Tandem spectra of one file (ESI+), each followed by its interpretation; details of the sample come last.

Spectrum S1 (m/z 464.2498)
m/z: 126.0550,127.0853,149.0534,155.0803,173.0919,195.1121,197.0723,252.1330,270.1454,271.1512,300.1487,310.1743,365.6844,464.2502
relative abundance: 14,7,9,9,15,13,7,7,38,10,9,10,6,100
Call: Fragments with one fitting formula: 126.0550 C6H8NO2+. It comes off at 0.9 min.

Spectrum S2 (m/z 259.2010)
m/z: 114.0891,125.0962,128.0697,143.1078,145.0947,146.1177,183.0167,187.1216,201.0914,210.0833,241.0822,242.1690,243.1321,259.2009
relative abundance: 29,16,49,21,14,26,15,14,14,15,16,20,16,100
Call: Fragments with one fitting formula: 146.1177 C7H16NO2+, 125.0962 C8H13O+. It comes off at 0.9 min.

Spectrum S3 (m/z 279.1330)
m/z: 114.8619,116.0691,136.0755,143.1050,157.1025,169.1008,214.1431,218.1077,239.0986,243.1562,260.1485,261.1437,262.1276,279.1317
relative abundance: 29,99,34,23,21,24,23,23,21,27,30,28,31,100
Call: Losses from the precursor: HCl to 243.1562. Fragments with one fitting formula: 136.0755 C8H10NO+, 116.0691 C5H10NO2+. It comes off at 1.1 min.

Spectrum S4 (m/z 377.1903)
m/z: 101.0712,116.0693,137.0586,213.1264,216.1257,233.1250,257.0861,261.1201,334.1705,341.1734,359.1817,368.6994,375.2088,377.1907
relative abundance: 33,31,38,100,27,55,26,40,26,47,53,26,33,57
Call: Formula candidates: C16H29N2O8+ (score 0.17, explains 63%). Fragments with one fitting formula: 116.0693 C5H10NO2+, 101.0712 C4H9N2O+. It comes off at 1.1 min.

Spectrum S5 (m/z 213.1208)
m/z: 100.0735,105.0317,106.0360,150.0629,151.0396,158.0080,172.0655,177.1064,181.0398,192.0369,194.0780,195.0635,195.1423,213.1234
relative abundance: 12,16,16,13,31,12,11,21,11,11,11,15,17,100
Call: No confident match or formula. It comes off at 1.1 min.

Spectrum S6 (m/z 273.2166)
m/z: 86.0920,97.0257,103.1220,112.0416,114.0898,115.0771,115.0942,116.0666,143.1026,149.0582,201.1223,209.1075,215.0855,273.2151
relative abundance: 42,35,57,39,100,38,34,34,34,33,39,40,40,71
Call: Fragments with one fitting formula: 103.1220 C5H15N2+. It comes off at 1.3 min.

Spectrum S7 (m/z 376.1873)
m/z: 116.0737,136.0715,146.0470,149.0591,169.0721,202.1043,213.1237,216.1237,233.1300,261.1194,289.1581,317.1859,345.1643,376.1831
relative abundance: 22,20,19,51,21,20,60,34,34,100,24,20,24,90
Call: No annotation. It comes off at 1.3 min.

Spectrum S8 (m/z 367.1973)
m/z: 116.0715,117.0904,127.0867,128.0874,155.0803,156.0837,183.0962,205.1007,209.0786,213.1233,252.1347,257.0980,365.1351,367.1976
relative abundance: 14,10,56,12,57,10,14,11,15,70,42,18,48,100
ann: -,C6H13O2+,C6H11N2O+,-,C7H11N2O2+,-,C5H15N2O5+,-,C9H11N3O3+•,C10H17N2O3+,-,C10H15N3O5+•,-,C17H27N4O5+ (precursor)
Call: Tentative composition C17H27N4O5+. (p = 0.57). It comes off at 1.4 min.
Ranked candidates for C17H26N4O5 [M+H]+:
- NCC(=O)N1CCCC1C(=O)N1CCCC1C(=O)N1CCCC1C(=O)O 0.37
- O=C(NCC(=O)N1CCCC1C(=O)N1CCCC1C(=O)O)C1CCCN1 (in silico) 0.03
- not listed 0.60

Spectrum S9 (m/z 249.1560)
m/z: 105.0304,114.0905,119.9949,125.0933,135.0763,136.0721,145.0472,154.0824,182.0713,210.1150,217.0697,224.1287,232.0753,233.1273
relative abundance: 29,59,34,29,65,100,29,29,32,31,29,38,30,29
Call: Tentative composition C12H22N2NaO2+. Another ion of the same compound would help confirm this. Some main peaks are unassigned, so the spectrum may be mixed. It comes off at 1.5 min.

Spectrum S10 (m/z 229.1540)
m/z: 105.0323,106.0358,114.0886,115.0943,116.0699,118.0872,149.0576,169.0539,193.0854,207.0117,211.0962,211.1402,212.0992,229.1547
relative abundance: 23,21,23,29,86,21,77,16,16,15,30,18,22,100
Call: Tentative composition C11H21N2O3+. The call may need more than this one scan. Some main peaks are unassigned, so the spectrum may be mixed. It comes off at 1.6 min.

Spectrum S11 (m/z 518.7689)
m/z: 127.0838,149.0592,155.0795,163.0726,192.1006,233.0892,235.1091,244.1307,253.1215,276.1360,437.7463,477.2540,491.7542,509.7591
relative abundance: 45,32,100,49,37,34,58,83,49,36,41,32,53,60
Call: Losses from the precursor: HCN to 491.7542. It comes off at 1.7 min.

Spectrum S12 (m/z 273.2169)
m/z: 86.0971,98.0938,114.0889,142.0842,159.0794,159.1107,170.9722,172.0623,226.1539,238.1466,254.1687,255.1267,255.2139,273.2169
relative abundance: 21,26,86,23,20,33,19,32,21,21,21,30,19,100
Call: Fragments with one fitting formula: 86.0971 C5H12N+. It comes off at 1.7 min.

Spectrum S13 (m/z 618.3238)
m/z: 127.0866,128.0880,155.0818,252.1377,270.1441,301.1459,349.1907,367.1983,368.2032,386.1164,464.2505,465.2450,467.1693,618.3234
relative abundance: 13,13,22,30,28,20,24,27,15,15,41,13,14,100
ann: C6H11N2O+,-,C7H11N2O2+,C17H18NO+,-,C7H21N6O7+,C22H25N2O2+,-,-,C13H18N6O8+•,-,-,-,C29H44N7O8+ (precursor)
Call: C29H44N7O8+; most likely C29H43N7O8 as [M+H]+. No structure assigned. A better scan would help confirm this. (p = 0.82). It comes off at 1.8 min.
Ranked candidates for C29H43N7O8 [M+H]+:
- NCC(=O)N1CCCC1C(=O)N1CCCC1C(=O)N1CCCC1C(=O)N1CCCC1C(=O)N1CCCC1C(=O)NCC(=O)O (in silico) 0.13
- not listed 0.87

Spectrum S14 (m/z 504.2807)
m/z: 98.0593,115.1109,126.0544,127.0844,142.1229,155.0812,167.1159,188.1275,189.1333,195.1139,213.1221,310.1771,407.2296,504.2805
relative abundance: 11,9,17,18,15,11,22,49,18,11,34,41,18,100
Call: Fragments with one fitting formula: 142.1229 C8H16NO+. It comes off at 1.9 min.

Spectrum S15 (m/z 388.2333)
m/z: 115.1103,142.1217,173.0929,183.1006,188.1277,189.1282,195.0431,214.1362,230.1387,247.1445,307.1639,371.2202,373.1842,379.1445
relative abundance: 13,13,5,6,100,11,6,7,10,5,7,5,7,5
ann: C7H15O+,C8H16NO+,-,C10H15O3+,C9H18NO3+,-,C13H7O2+,-,C11H20NO4+,-,-,-,-,-
Call: C19H34NO7+; most likely C19H33NO7 as [M+H]+. No structure assigned. (p = 0.78). It comes off at 2.0 min.

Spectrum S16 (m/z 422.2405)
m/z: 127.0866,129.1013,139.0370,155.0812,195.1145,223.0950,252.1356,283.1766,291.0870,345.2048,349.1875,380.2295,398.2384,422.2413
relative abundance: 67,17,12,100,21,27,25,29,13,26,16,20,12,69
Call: Losses from the precursor: C2H2O to 380.2295. Fragments with one fitting formula: 127.0866 C6H11N2O+. It comes off at 2.1 min.

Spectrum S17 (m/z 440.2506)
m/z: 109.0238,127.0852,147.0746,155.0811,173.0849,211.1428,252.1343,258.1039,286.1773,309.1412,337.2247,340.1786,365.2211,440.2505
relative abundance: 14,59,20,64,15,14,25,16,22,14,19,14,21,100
ann: -,C6H11N2O+,-,C7H11N2O2+,-,C11H19N2O2+,-,-,-,C13H19N5O4+•,-,-,-,C20H34N5O6+ (precursor)
Call: Tentative composition C20H34N5O6+. (p = 0.57). It comes off at 2.1 min.
Ranked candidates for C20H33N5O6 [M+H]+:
- CCC(C)C(NC(=O)C1CCCN1C(=O)CN)C(=O)NCC(=O)N1CCCC1C(=O)O 0.09
- CC(NC(=O)C(NC(=O)C1CCCN1C(=O)C1CCCN1C(=O)CN)C(C)C)C(=O)O 0.07
- CCC(C)C(NC(=O)C1CCCN1C(=O)CNC(=O)C1CCCN1)C(=O)NCC(=O)O 0.03
- not listed 0.81

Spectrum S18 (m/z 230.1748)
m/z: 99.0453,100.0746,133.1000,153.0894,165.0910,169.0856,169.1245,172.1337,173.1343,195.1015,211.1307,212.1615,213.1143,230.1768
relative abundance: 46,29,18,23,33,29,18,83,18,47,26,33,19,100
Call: No annotation. It comes off at 2.5 min.

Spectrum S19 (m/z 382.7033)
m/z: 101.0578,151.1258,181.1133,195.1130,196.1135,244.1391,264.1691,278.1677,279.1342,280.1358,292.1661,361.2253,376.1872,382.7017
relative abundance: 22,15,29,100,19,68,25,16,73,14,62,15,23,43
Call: Unknown. It comes off at 2.6 min.

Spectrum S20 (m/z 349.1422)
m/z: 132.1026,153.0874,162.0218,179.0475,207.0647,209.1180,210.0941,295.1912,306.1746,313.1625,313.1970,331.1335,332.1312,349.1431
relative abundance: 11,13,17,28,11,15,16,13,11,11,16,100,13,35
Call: Losses from the precursor: HCl to 313.1625. It comes off at 2.9 min.

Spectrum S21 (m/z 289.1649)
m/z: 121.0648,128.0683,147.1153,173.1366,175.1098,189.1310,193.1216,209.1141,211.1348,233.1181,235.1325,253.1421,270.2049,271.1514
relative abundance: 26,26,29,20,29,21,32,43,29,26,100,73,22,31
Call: C14H25O6+; most likely C14H24O6 as [M+H]+. No structure assigned. It comes off at 3.0 min.

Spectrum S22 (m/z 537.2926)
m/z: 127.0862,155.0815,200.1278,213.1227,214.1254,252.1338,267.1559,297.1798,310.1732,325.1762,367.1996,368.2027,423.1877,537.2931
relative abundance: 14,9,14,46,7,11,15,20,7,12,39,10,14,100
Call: Formula candidates: C26H41N4O8+ (score 0.25, explains 86%). It comes off at 3.1 min.

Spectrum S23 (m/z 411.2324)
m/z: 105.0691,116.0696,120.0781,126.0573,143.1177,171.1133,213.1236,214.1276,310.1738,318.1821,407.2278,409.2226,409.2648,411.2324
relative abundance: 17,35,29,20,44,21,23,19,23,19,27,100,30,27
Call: Fragments with one fitting formula: 143.1177 C7H15N2O+, 116.0696 C5H10NO2+, 105.0691 C8H9+. It comes off at 3.2 min.

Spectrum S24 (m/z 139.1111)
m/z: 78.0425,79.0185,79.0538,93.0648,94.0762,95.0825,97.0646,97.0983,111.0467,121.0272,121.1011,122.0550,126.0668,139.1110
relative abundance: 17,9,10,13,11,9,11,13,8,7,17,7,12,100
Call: Ion formula C9H15O+; adduct and structure open. It comes off at 3.3 min.

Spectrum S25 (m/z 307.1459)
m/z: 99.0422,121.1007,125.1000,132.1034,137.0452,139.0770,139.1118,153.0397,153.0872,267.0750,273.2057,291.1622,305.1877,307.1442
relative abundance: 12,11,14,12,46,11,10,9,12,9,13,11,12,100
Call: Fragments with one fitting formula: 139.1118 C9H15O+, 121.1007 C9H13+. It comes off at 3.3 min.

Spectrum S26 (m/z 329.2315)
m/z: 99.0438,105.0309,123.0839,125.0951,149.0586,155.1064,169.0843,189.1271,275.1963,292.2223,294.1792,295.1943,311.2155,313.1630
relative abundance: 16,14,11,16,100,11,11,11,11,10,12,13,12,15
ann: C5H7O2+,-,-,C8H13O+,C9H9O2+,C9H15O2+,C9H13O3+,-,-,-,-,-,-,-
Call: Tentative composition C18H33O5+. (p = 0.54). It comes off at 3.6 min.

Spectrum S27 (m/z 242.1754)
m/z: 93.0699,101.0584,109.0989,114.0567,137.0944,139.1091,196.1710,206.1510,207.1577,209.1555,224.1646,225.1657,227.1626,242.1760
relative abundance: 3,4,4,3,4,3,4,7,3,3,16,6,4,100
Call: Losses from the precursor: H2O to 224.1646. Fragments with one fitting formula: 93.0699 C7H9+. It comes off at 3.8 min.

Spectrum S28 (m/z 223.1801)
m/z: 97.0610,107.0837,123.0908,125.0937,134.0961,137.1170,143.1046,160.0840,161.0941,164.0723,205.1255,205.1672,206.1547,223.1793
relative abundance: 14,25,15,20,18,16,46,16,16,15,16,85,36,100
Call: Tentative composition C13H23N2O+. It comes off at 4.3 min.

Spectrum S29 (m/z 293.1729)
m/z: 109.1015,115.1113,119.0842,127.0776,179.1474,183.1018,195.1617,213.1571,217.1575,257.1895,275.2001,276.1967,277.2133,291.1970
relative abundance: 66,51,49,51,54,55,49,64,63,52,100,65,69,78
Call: Ion formula C15H26NaO4+; adduct and structure open. Another ion of the same compound would help confirm this. Some main peaks are unassigned, so the spectrum may be mixed. It comes off at 4.4 min.

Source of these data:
Sample origin: Homo sapiens
Acquired on: maXis
Preparation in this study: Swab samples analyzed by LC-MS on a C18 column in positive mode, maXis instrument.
Material: swab, mouth
Method: C18 column, positive mode, maXis
Title: Surferbiome London
Keywords: surferbiome, american gut
Repository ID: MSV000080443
